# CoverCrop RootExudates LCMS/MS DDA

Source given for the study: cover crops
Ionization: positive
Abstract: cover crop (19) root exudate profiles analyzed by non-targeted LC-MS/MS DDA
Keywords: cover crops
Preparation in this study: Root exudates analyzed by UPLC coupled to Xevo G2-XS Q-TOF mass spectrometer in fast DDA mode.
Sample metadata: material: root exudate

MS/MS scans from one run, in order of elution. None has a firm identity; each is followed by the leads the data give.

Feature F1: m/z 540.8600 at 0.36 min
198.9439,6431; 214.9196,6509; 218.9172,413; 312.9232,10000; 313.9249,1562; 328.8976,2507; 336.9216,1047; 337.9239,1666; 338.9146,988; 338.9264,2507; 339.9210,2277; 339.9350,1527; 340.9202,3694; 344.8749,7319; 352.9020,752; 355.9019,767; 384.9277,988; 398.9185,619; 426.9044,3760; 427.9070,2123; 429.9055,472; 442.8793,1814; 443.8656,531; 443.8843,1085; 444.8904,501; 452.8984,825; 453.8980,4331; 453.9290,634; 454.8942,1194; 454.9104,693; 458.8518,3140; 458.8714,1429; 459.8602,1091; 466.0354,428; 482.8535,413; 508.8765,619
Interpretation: Likely inorganic or metal-containing ion.

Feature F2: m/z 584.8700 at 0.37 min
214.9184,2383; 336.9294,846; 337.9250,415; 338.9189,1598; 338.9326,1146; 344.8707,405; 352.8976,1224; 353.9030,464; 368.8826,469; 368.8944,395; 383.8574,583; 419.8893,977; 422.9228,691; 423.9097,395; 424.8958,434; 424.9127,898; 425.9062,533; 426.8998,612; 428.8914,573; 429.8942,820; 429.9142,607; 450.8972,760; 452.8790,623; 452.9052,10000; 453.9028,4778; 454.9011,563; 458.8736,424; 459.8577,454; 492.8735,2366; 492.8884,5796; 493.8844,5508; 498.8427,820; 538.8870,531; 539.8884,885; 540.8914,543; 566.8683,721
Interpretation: Likely inorganic or metal-containing ion.

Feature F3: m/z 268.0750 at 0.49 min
71.0507,446 <C4H7O+ (loss of C7H7N3O2S)>; 83.0608,276; 84.0429,300; 93.0460,296; 95.0526,394; 95.0607,328; 108.0803,263; 110.0738,889; 112.0342,377; 114.1106,242; 118.0627,262; 119.0323,240; 119.0396,278; 122.0967,397; 136.0626,10000; 137.0715,269; 138.0508,914; 138.0582,1594; 152.1114,408; 164.0714,1730 <C9H10NO2+ (loss of C2H4N2OS)>; 164.0811,458 <C8H10N3O+ (loss of C3H4O2S)>; 166.0546,248; 171.0640,209; 173.0695,202; 192.0403,205; 205.1310,216; 208.1402,336; 209.0976,714; 210.0732,293; 210.0825,977
Interpretation: Tentative composition C11H14N3O3S+.

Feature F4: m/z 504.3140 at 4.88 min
89.0570,1958; 89.0623,2040; 89.0694,1936; 99.0732,1028; 99.0806,2272 <C6H11O+>; 105.0367,901; 107.0650,968; 120.0860,1276; 120.0924,1056; 121.0922,990; 133.0863,10000 <C6H13O3+>; 143.1063,3401 <C8H15O2+>; 143.1245,946; 144.1181,1232; 163.0972,946 <C7H15O4+>; 177.0944,814; 177.1147,2266; 178.1196,1034; 187.1315,1942 <C10H19O3+>; 195.1314,946; 209.1623,880; 227.1717,858; 253.0899,1387 <C9H17O8+>; 254.1643,968; 275.1854,990 <C14H27O5+>; 297.1019,880; 297.1195,968 <C11H21O9+>; 302.1263,1429 <C13H20NO7+>; 302.2255,924; 335.1598,924; 431.1244,880; 440.2060,924; 464.1976,1210; 464.6770,1583; 488.3219,990; 504.3120,1056 <precursor>
Interpretation: Tentative composition C25H46NO9+.
Candidates for C25H45NO9 [M+H]+, with the chance of each: Pederin, C=C1CC(OC)(C(O)C(=O)NC(OC)C2CC(O)C(C)(C)C(CC(COC)OC)O2)OC(C)C1C: 0.47; not listed: 0.53

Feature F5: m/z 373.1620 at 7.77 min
91.0524,599; 105.0738,872; 107.0844,1281; 118.9820,708; 121.0257,762 <C5H6NaO2+>; 123.0836,790; 131.1242,1334; 132.0853,626; 135.1162,626 <C10H15+>; 139.1143,599; 147.1197,2314; 159.0820,626; 172.0379,681; 173.0583,626; 175.0150,10000; 178.1035,790; 201.1293,926 <C14H17O+ (loss of C5H9NaO5)>; 220.0999,681; 226.0790,681; 232.0774,626; 251.1356,708; 261.0654,654; 269.1976,681; 279.1039,654; 281.1821,599; 290.1062,790; 292.1858,599; 292.2252,2152; 317.1015,790 <C15H18NaO6+ (loss of C4H8)>; 317.1155,1252; 328.1280,681; 333.1790,790; 354.1245,654; 356.1146,654; 368.1630,1226; 373.1579,762 <precursor>
Interpretation: Tentative composition C19H26NaO6+.
Candidates for C19H26O6 [M+Na]+, with the chance of each: calonectrin, CC(=O)OCC12CCC(C)=CC1OC1C(OC(C)=O)CC2(C)C12CO2: 0.10; Diacetylverrucarol, CC(=O)OCC12CCC(C)=CC1OC1CC(OC(C)=O)C2(C)C12CO2: 0.07; CC=CC(=O)OCC12CCC(C)=CC1OC1C(O)C(O)C2(C)C12CO2: 0.03; not listed: 0.80

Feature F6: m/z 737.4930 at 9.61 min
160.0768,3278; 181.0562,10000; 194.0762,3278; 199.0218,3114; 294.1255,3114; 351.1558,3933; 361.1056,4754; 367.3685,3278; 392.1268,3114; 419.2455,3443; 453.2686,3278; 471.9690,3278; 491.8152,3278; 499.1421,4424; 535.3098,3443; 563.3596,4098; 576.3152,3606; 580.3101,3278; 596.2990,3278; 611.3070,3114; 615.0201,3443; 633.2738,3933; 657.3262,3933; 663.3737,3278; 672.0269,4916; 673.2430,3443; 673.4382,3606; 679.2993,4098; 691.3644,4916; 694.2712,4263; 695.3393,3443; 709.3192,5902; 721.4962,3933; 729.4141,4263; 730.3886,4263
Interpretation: Tentative composition C38H71O13+. What was isolated is the M+2 isotope of that ion.

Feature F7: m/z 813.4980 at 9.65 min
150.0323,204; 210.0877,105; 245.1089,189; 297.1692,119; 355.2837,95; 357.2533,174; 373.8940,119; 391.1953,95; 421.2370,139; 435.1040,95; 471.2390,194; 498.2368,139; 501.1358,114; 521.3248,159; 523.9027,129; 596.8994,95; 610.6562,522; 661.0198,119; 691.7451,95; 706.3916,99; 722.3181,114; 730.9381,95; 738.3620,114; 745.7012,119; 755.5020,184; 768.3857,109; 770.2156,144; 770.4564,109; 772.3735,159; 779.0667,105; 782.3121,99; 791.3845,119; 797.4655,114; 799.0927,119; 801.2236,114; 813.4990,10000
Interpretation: Tentative composition C38H78KO15+. This ion alone may not settle the call.

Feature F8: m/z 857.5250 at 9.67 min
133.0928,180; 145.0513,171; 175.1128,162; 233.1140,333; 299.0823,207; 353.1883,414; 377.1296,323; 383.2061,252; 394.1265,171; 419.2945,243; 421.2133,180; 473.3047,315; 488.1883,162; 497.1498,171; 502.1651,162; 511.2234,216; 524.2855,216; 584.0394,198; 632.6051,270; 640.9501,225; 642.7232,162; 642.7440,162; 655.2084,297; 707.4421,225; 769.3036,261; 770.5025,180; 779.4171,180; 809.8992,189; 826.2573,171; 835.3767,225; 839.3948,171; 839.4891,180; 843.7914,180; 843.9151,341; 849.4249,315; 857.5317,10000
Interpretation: Tentative composition C40H82KO16+. This ion alone may not settle the call.

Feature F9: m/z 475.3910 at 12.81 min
81.9039,997; 119.0927,1330; 221.0749,1440; 233.1547,1108 <C15H21O2+>; 237.0476,1330; 241.0011,1108; 251.0410,1218; 254.2018,2271; 255.2348,997; 307.1084,1163; 314.1154,1218; 333.1394,1108; 341.0706,1662; 359.1375,1384; 360.1452,1440; 363.1749,2382; 376.1651,997; 385.0291,2216; 417.3694,10000 <C28H49O2+ (loss of CH2N2O)>; 417.3848,6314 <C27H49N2O+ (loss of C2H2O2)>; 418.3718,5927 <C27H48NO2+ (loss of C2H3NO)>; 429.2598,1551; 435.2946,997; 435.3217,1052
Interpretation: Tentatively 1-phenyl-2-palmitoylamino-3-morpholino-1-propanol, CCCCCCCCCCCCCCCC(=O)NC(CN1CCOCC1)C(O)c1ccccc1 or a related isomer (C29H50N2O3, [M+H]+).

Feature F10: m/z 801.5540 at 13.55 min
147.1160,635 <C11H15+>; 160.0694,580; 173.1544,497 <C10H21O2+>; 175.1437,1160 <C8H19N2O2+>; 184.1830,828; 219.1745,10000 <C15H23O+>; 219.1866,2341 <C14H23N2+>; 220.1790,497; 324.1485,663 <C22H18N3+>; 328.2583,801 <C17H34N3O3+>; 354.3174,690 <C25H40N+>; 369.1960,580 <C25H25N2O+>; 487.4076,607; 574.4532,552; 639.5101,607; 665.6089,580; 677.4817,1187 <C43H65O6+ (loss of C5H8N4)>; 678.4778,497; 721.5221,497; 738.5491,718; 746.4355,635; 766.9891,552; 784.6070,1628; 801.5449,497 <precursor>
Interpretation: [M+NH4]+ of C48H69N3O6; best candidate, uncertain: Irganox 3114, CC(C)(C)c1cc(Cn2c(=O)n(Cc3cc(C(C)(C)C)c(O)c(C(C)(C)C)c3)c(=O)n(Cc3cc(C(C)(C)C)c(O)c(C(C)(C)C)c3)c2=O)cc(C(C)(C)C)c1O.

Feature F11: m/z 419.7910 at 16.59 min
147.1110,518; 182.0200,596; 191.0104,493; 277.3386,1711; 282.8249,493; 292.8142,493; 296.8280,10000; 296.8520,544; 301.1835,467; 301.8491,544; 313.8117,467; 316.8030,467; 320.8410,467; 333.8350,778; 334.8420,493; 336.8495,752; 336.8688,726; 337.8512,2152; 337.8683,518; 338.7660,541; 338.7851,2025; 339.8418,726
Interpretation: Likely inorganic or metal-containing ion.
